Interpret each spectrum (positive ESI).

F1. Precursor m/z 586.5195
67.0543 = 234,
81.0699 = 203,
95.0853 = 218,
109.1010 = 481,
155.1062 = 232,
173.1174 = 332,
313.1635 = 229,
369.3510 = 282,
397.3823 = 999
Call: Formula candidates: C38H68NO3+ 0.89. Top candidate: [M+H]+ of C38H67NO3. If C38H68NO3+: fragment formulas: 397.3823 C29H49+, 369.3510 C27H45+, 173.1174 C9H17O3+, 155.1062 C9H15O2+, 109.1010 C8H13+, 95.0853 C7H11+, 81.0699 C6H9+, 67.0543 C5H7+. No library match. CE 27.5.

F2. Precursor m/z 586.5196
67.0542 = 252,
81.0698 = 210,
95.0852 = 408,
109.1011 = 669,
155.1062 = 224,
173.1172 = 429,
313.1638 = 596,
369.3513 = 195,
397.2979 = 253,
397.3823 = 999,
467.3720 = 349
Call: Best ion formula, uncertain: C38H68NO3+. This spectrum alone may not be enough to confirm it. Confidence 0.51. CE 27.5.
Peak assignments: 67.0542 C5H7+; 81.0698 C6H9+; 95.0852 C7H11+; 109.1011 C8H13+; 155.1062 C9H15O2+; 173.1172 C9H17O3+; 369.3513 C27H45+; 397.3823 C29H49+ (C9H19NO3 lost)

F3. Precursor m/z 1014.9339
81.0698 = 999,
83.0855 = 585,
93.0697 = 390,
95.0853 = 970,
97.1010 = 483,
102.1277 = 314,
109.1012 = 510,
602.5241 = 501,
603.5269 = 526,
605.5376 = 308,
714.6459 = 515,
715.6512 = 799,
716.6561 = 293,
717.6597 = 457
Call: Best ion formula, uncertain: C65H122NO6+. The selected precursor is its M+2 isotope peak. Confidence 0.56. CE 27.5.

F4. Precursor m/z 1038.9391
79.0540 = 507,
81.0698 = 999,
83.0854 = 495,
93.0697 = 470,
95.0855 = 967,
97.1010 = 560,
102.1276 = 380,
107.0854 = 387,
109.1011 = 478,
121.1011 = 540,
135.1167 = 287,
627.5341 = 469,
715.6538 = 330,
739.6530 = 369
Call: Best ion formula, uncertain: C67H124NO6+. Confidence 0.85. CE 27.5.
Peak assignments: 79.0540 C6H7+; 81.0698 C6H9+; 83.0854 C6H11+; 93.0697 C7H9+; 95.0855 C7H11+; 97.1010 C7H13+; 107.0854 C8H11+; 109.1011 C8H13+; 135.1167 C10H15+; 627.5341 C41H71O4+

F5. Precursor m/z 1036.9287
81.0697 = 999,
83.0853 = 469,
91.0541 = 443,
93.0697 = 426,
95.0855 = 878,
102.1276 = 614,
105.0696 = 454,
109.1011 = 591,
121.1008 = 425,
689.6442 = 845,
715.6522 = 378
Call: The ion is C67H122NO6+. A better scan would help confirm this. Confidence 0.92. CE 27.5.
Peak assignments: 81.0697 C6H9+; 83.0853 C6H11+; 91.0541 C7H7+; 93.0697 C7H9+; 95.0855 C7H11+; 105.0696 C8H9+; 109.1011 C8H13+; 689.6442 C45H85O4+

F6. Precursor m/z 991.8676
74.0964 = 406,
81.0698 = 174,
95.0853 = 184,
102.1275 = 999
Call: The ion is C63H116NaO6+. This ion alone may not settle the call. Much of the strong signal is not assigned to this ion. CE 27.5.

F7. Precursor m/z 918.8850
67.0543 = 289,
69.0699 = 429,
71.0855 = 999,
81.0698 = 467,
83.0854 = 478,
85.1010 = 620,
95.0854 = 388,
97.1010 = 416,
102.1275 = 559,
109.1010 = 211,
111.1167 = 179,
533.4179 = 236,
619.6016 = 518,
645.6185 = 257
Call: Best ion formula, uncertain: C59H116NO5+. Confidence 0.74. CE 27.5.
Peak assignments: 67.0543 C5H7+; 69.0699 C5H9+; 71.0855 C5H11+; 81.0698 C6H9+; 83.0854 C6H11+; 85.1010 C6H13+; 95.0854 C7H11+; 97.1010 C7H13+; 109.1010 C8H13+; 111.1167 C8H15+; 619.6016 C41H79O3+; 645.6185 C43H81O3+

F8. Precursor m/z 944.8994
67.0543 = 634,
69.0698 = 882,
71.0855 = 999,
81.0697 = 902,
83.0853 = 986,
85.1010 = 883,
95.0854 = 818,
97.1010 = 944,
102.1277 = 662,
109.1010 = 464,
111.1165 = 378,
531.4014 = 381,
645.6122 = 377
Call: Best ion formula, uncertain: C61H118NO5+. Confidence 0.76. CE 27.5.
Peak assignments: 67.0543 C5H7+; 69.0698 C5H9+; 71.0855 C5H11+; 81.0697 C6H9+; 83.0853 C6H11+; 85.1010 C6H13+; 95.0854 C7H11+; 97.1010 C7H13+; 109.1010 C8H13+; 111.1165 C8H15+

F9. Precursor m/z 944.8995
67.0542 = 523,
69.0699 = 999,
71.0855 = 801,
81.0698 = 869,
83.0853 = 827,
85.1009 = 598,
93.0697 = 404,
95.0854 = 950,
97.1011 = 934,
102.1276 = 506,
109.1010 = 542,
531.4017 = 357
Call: Best ion formula, uncertain: C61H118NO5+. Confidence 0.80. CE 27.5.
Peak assignments: 67.0542 C5H7+; 69.0699 C5H9+; 71.0855 C5H11+; 81.0698 C6H9+; 83.0853 C6H11+; 85.1009 C6H13+; 93.0697 C7H9+; 95.0854 C7H11+; 97.1011 C7H13+; 109.1010 C8H13+

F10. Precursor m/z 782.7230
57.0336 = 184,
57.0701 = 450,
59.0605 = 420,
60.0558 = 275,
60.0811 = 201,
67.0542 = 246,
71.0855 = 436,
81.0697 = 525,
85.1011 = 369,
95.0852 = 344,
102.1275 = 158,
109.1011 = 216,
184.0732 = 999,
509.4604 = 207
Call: Low-mass fragments fit 109.1011 C8H13+, 102.1275 C6H16N+, 95.0852 C7H11+, 85.1011 C6H13+, 81.0697 C6H9+, 71.0855 C5H11+, 67.0542 C5H7+, 60.0811 C3H10N+, 59.0605 C2H7N2+, 57.0701 C4H9+, 57.0336 C3H5O+. No formula scored well. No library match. CE 27.5.

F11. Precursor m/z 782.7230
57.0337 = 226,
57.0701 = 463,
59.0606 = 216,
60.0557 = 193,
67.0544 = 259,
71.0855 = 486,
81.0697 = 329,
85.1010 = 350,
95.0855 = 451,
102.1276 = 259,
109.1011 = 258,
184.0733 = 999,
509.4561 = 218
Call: Low-mass fragments fit 109.1011 C8H13+, 102.1276 C6H16N+, 95.0855 C7H11+, 85.1010 C6H13+, 81.0697 C6H9+, 71.0855 C5H11+, 67.0544 C5H7+, 59.0606 C2H7N2+, 57.0701 C4H9+, 57.0337 C3H5O+. No formula scored well. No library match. CE 27.5.

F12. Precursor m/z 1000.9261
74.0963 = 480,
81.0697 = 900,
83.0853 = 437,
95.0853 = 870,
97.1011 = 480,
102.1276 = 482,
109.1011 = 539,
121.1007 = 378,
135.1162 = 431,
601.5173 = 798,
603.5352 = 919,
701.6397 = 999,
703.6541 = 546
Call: The ion is C64H122NO6+. Likely class: Glycerolipids. Confidence 0.99. CE 27.5.
Peak assignments: 81.0697 C6H9+; 83.0853 C6H11+; 95.0853 C7H11+; 97.1011 C7H13+; 109.1011 C8H13+; 135.1162 C10H15+; 601.5173 C39H69O4+; 603.5352 C39H71O4+

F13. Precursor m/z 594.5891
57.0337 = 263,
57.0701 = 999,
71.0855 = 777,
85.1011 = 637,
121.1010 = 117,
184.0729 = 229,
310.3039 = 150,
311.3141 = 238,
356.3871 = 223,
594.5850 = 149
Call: Low-mass fragments fit 85.1011 C6H13+, 71.0855 C5H11+, 57.0701 C4H9+, 57.0337 C3H5O+. No formula scored well. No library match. CE 27.5.

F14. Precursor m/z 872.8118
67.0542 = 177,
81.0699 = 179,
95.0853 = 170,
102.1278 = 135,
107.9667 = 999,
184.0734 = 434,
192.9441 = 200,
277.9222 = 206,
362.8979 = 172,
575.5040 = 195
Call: Low-mass fragments fit 102.1278 C6H16N+, 95.0853 C7H11+, 81.0699 C6H9+, 67.0542 C5H7+. No formula scored well. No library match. CE 27.5.

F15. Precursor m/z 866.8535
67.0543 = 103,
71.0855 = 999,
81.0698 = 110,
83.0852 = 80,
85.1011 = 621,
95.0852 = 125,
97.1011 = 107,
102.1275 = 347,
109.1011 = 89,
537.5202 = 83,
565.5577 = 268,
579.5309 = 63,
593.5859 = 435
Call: Best ion formula, uncertain: C55H112NO5+. Likely class: Glycerolipids. Confidence 0.82. CE 27.5.
Peak assignments: 67.0543 C5H7+; 71.0855 C5H11+; 81.0698 C6H9+; 83.0852 C6H11+; 85.1011 C6H13+; 95.0852 C7H11+; 97.1011 C7H13+; 109.1011 C8H13+; 593.5859 C39H77O3+

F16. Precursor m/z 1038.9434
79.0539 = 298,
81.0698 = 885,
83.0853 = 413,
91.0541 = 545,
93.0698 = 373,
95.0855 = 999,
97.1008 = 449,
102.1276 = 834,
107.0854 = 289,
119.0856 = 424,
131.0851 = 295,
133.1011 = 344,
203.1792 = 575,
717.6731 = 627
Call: Best ion formula, uncertain: C67H124NO6+. Likely class: Glycerolipids. A better scan would help confirm this. Confidence 0.84. CE 27.5.
Peak assignments: 79.0539 C6H7+; 81.0698 C6H9+; 83.0853 C6H11+; 91.0541 C7H7+; 93.0698 C7H9+; 95.0855 C7H11+; 97.1008 C7H13+; 107.0854 C8H11+; 119.0856 C9H11+; 131.0851 C10H11+; 133.1011 C10H13+; 203.1792 C15H23+; 717.6731 C47H89O4+

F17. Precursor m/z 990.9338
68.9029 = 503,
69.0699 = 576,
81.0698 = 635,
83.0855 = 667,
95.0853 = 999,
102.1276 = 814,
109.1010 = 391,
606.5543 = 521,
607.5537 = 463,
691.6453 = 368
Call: Best ion formula, uncertain: C63H122NO6+. The selected precursor is its M+2 isotope peak. Confidence 0.81. CE 27.5.

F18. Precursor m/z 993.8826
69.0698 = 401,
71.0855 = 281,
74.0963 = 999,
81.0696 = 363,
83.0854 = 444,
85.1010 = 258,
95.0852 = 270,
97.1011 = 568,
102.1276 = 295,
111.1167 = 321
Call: The ion is C63H118NaO6+. This ion alone may not settle the call. Confidence 0.98. CE 27.5.
Peak assignments: 69.0698 C5H9+; 71.0855 C5H11+; 81.0696 C6H9+; 83.0854 C6H11+; 85.1010 C6H13+; 95.0852 C7H11+; 97.1011 C7H13+; 111.1167 C8H15+

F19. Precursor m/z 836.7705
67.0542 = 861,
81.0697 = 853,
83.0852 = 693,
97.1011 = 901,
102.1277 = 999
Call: Best ion formula, uncertain: C52H102NO6+. Confidence 0.52. CE 27.5.
Peak assignments: 67.0542 C5H7+; 81.0697 C6H9+; 83.0852 C6H11+; 97.1011 C7H13+

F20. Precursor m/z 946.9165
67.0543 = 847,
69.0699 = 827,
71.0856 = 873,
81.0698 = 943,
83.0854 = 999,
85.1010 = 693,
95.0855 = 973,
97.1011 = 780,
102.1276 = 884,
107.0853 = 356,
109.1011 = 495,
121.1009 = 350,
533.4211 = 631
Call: The ion is C61H120NO5+. Likely class: Glycerolipids. A better scan would help confirm this. Confidence 0.96. CE 27.5.
Peak assignments: 67.0543 C5H7+; 69.0699 C5H9+; 71.0856 C5H11+; 81.0698 C6H9+; 83.0854 C6H11+; 85.1010 C6H13+; 95.0855 C7H11+; 97.1011 C7H13+; 107.0853 C8H11+; 109.1011 C8H13+

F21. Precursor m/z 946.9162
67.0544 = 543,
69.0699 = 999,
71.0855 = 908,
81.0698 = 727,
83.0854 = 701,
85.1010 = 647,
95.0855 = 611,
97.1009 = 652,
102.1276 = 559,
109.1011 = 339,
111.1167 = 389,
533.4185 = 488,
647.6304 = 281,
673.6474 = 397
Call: The ion is C61H120NO5+. Likely class: Glycerolipids. A better scan would help confirm this. Confidence 0.96. CE 27.5.
Peak assignments: 67.0544 C5H7+; 69.0699 C5H9+; 71.0855 C5H11+; 81.0698 C6H9+; 83.0854 C6H11+; 85.1010 C6H13+; 95.0855 C7H11+; 97.1009 C7H13+; 109.1011 C8H13+; 111.1167 C8H15+; 673.6474 C45H85O3+

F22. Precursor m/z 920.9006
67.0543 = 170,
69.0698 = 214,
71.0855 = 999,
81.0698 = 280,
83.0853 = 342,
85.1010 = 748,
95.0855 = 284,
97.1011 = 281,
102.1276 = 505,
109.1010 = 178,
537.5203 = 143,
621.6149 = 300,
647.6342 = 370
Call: Best ion formula, uncertain: C59H118NO5+. Confidence 0.58. CE 27.5.
Peak assignments: 67.0543 C5H7+; 69.0698 C5H9+; 71.0855 C5H11+; 81.0698 C6H9+; 83.0853 C6H11+; 85.1010 C6H13+; 95.0855 C7H11+; 97.1011 C7H13+; 109.1010 C8H13+; 647.6342 C43H83O3+

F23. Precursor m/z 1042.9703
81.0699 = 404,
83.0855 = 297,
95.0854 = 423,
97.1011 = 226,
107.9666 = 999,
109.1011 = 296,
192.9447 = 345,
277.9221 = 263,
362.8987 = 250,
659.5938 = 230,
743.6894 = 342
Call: The ion is C67H128NO6+. CE 27.5.

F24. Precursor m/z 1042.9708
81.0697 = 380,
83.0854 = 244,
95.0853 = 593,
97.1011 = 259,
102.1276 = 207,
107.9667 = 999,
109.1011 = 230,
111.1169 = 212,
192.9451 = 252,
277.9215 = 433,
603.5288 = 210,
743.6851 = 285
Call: The ion is C67H128NO6+. CE 27.5.

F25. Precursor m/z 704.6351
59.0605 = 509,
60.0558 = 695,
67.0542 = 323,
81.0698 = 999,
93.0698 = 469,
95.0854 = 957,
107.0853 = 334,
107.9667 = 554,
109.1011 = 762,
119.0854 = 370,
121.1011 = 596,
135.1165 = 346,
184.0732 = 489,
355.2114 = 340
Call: Low-mass fragments fit 135.1165 C10H15+, 119.0854 C9H11+, 109.1011 C8H13+, 107.0853 C8H11+, 95.0854 C7H11+, 93.0698 C7H9+, 81.0698 C6H9+, 67.0542 C5H7+, 59.0605 C2H7N2+. No formula scored well. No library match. CE 27.5.

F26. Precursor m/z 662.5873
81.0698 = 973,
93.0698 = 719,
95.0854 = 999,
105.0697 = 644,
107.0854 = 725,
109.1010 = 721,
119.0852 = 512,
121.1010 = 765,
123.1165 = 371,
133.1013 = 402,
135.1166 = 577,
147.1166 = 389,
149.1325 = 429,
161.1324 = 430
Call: Best ion formula, uncertain: C45H76NO2+. Confidence 0.59. CE 27.5.
Peak assignments: 81.0698 C6H9+; 93.0698 C7H9+; 95.0854 C7H11+; 105.0697 C8H9+; 107.0854 C8H11+; 109.1010 C8H13+; 119.0852 C9H11+; 133.1013 C10H13+; 135.1166 C10H15+; 147.1166 C11H15+; 149.1325 C11H17+; 161.1324 C12H17+

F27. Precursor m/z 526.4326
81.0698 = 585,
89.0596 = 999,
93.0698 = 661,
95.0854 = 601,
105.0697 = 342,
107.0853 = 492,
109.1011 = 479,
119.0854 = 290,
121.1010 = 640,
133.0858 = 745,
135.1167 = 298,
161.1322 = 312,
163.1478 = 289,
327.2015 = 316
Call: Low-mass fragments fit 163.1478 C12H19+, 161.1322 C12H17+, 135.1167 C10H15+, 133.0858 C6H13O3+, 119.0854 C9H11+, 109.1011 C8H13+, 107.0853 C8H11+, 105.0697 C8H9+, 95.0854 C7H11+, 93.0698 C7H9+, 89.0596 C4H9O2+, 81.0698 C6H9+. Possible markers: 133.0858 (polyethylene glycol unit), 89.0596 (polyethylene glycol unit). No formula scored well. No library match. CE 27.5.

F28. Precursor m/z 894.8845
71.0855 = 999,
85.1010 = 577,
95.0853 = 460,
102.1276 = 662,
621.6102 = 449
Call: Best ion formula, uncertain: C57H116NO5+. Likely class: Glycerolipids. Confidence 0.80. CE 27.5.
Peak assignments: 71.0855 C5H11+; 85.1010 C6H13+; 95.0853 C7H11+

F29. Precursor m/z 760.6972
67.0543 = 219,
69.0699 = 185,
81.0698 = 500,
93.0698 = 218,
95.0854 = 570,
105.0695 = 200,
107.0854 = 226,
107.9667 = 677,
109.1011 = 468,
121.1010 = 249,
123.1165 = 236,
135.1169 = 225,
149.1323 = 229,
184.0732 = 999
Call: Low-mass fragments fit 149.1323 C11H17+, 135.1169 C10H15+, 109.1011 C8H13+, 107.0854 C8H11+, 105.0695 C8H9+, 95.0854 C7H11+, 93.0698 C7H9+, 81.0698 C6H9+, 69.0699 C5H9+, 67.0543 C5H7+. No formula scored well. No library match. CE 27.5.
